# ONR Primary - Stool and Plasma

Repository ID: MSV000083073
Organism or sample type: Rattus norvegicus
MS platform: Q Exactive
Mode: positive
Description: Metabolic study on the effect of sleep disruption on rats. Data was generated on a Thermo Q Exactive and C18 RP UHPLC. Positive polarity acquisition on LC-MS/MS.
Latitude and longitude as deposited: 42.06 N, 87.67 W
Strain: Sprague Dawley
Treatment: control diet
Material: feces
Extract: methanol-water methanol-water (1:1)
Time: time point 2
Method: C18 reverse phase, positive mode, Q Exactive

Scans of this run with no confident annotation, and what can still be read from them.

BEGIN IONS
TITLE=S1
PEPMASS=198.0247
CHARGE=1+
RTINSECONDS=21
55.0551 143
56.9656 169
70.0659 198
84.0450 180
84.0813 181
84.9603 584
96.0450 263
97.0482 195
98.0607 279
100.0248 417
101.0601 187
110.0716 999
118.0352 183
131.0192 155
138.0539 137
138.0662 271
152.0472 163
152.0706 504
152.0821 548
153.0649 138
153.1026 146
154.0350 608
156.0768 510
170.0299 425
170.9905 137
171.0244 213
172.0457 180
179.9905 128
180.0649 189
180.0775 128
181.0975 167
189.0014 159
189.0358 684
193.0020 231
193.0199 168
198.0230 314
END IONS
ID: Losses from the precursor: CO to 170.0299, CO2 to 154.0350.

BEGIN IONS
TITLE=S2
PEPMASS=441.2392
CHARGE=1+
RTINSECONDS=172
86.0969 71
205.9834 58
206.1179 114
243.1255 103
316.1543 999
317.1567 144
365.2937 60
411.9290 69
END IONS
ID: Fragments with one fitting formula: 86.0969 C5H12N+. Candidate ion formulas, none certain: C25H33N2O5+ (63% of fragment height).

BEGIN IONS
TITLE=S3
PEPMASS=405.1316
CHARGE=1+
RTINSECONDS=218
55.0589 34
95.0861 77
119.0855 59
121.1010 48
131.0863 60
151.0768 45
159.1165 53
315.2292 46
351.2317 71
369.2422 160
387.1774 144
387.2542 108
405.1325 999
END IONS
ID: Fragments with one fitting formula: 131.0863 C10H11+, 121.1010 C9H13+, 119.0855 C9H11+, 95.0861 C7H11+.

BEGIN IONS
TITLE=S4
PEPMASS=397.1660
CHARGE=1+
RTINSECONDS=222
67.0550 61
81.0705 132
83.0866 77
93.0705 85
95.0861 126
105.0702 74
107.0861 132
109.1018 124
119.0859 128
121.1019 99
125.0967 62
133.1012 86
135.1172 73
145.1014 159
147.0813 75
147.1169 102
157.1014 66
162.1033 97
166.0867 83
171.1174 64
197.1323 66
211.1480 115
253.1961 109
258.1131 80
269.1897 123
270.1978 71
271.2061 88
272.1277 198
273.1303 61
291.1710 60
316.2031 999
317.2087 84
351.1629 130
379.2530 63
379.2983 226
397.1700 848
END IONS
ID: Fragments with one fitting formula: 171.1174 C13H15+, 166.0867 C9H12NO2+, 162.1033 C9H12N3+, 157.1014 C12H13+, 147.1169 C11H15+, 145.1014 C11H13+, 135.1172 C10H15+, 133.1012 C10H13+, 125.0967 C8H13O+, 121.1019 C9H13+, 119.0859 C9H11+, 109.1018 C8H13+, 107.0861 C8H11+, 105.0702 C8H9+, 95.0861 C7H11+, 93.0705 C7H9+, 81.0705 C6H9+.

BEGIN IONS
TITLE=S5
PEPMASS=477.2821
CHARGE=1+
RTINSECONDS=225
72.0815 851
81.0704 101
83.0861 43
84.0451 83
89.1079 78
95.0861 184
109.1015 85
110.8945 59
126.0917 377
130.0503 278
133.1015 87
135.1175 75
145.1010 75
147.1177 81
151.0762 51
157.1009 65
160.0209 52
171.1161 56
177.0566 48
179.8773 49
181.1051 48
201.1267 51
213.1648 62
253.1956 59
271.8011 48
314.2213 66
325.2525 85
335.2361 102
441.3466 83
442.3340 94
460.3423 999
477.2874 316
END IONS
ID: Fragments with one fitting formula: 151.0762 C9H11O2+, 147.1177 C11H15+, 145.1010 C11H13+, 135.1175 C10H15+, 133.1015 C10H13+, 130.0503 C5H8NO3+, 126.0917 C7H12NO+, 109.1015 C8H13+, 95.0861 C7H11+, 89.1079 C4H13N2+, 84.0451 C4H6NO+, 81.0704 C6H9+, 72.0815 C4H10N+.

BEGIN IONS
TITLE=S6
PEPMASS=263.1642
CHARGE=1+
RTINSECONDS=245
56.9658 107
67.0549 60 C5H7+
69.0707 67 C5H9+
72.9416 58
79.0550 62 C6H7+
81.0704 86 C6H9+
93.0707 63 C7H9+
95.0499 92 C6H7O+
95.0862 111 C7H11+
97.0654 95 C6H9O+
97.9920 68
105.0708 83 C8H9+
107.0860 111 C8H11+
109.0652 190 C7H9O+
119.0855 83 C9H11+
121.1015 208 C9H13+
133.1018 65 C10H13+
134.1045 63
135.1173 73 C10H15+
139.1118 62 C9H15O+
146.1041 64
147.1162 77
157.1010 80 C12H13+
159.1172 123 C12H15+
160.1208 127
161.0961 61 C11H13O+
187.1070 72
199.1474 128
215.1784 68
216.1833 406
217.1236 100 C14H17O2+
217.1588 237 C15H21O+
217.1853 66
231.1153 84
245.1528 82
263.1641 999 C16H23O3+ precursor
END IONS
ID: Likely formula C16H22O3 ([M+H]+, ion C16H23O3+).

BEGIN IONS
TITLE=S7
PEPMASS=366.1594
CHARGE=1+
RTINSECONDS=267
51.0490 46
58.8935 52
81.0702 65 C6H9+
83.0860 59 C6H11+
91.8663 53
95.0859 82 C7H11+
105.0699 77 C8H9+
107.0860 115 C8H11+
109.1012 74 C8H13+
121.1016 99 C9H13+
124.1634 50
129.8818 68
133.1020 85 C10H13+
147.1169 89 C11H15+
157.1005 68
182.0496 766 C6H8N5S+
193.1219 65 C12H17O2+
194.0494 450 C7H8N5S+
214.8326 55
229.1952 106
250.1122 999 C11H16N5S+
250.1358 85
299.2003 120
321.0804 67
366.1588 95 C16H24N5O3S+ precursor
END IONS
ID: Likely formula C16H23N5O3S ([M+H]+, ion C16H24N5O3S+). Likely class: Purine nucleosides.
Structure candidates for C16H23N5O3S [M+H]+, most likely first: CSc1nc(NCC=C(C)C)c2ncn(C3CC(O)C(CO)O3)c2n1 (in silico): 0.19; not listed: 0.81

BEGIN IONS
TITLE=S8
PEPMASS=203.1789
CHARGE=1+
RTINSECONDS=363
67.0549 33 C5H7+
69.0706 33 C5H9+
79.0548 36 C6H7+
81.0706 140 C6H9+
83.0862 31 C6H11+
91.0548 30 C7H7+
93.0705 105 C7H9+
95.0861 253 C7H11+
96.0893 17
105.0704 109 C8H9+
107.0860 217 C8H11+
109.1016 172 C8H13+
119.0860 99 C9H11+
120.0894 16
121.0652 15
121.1014 226 C9H13+
123.1169 20 C9H15+
128.0627 15
131.0856 25 C10H11+
133.1012 109 C10H13+
135.1170 37 C10H15+
143.0855 172
145.1013 74 C11H13+
146.1046 22
147.1169 258 C11H15+
157.1010 57
159.1169 228 C12H15+
160.1207 16
161.0961 35
161.1326 163 C12H17+
162.0620 24
162.1359 15
172.0828 16
175.1482 125 C13H19+
185.1326 290
203.1796 999 C15H23+ precursor
END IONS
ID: The ion is C15H23+.

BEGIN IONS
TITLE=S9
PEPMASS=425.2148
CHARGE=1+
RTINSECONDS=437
52.0168 67
67.0551 76 C5H7+
69.0705 53 C5H9+
78.8884 59
81.0706 173 C6H9+
95.0861 207 C7H11+
105.0710 66 C8H9+
107.0859 95 C8H11+
109.1012 123 C8H13+
121.1014 147 C9H13+
123.1170 124 C9H15+
133.1016 88 C10H13+
135.1171 127 C10H15+
137.1327 112 C10H17+
147.1175 93 C11H15+
149.1328 89 C11H17+
161.1324 144 C12H17+
165.0905 85 C10H13O2+
173.1323 100 C13H17+
175.1479 88 C13H19+
189.1656 90
189.9489 61
191.1793 76 C14H23+
243.2114 78 C18H27+
255.2110 135 C19H27+
281.1361 64 C13H22NaO5+
365.1931 343 C18H30NaO6+
425.2142 999 C20H34NaO8+ precursor
END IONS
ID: Likely formula C20H34O8 ([M+Na]+, ion C20H34NaO8+).
